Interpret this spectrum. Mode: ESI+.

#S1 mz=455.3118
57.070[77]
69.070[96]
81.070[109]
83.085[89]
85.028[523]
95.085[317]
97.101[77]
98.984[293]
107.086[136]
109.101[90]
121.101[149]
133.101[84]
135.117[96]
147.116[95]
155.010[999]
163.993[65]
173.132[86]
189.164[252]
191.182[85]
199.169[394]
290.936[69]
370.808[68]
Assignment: Low-mass fragments fit 173.132 C13H17+, 147.116 C11H15+, 135.117 C10H15+, 121.101 C9H13+, 109.101 C8H13+, 107.086 C8H11+, 97.101 C7H13+, 95.085 C7H11+, 85.028 C4H5O2+, 83.085 C6H11+, 81.070 C6H9+, 69.070 C5H9+, 57.070 C4H9+. Retention 521 s.

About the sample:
Source: Homo sapiens
MS platform: Q Exactive
Study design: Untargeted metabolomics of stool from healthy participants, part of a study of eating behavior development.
Clinical group: healthy
Method: C18 RP-UHPLC, Q Exactive, positive mode
Material: stool
Extract: ethanol-water (9:1)
Project: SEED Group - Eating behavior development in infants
Keywords: Metabolomics
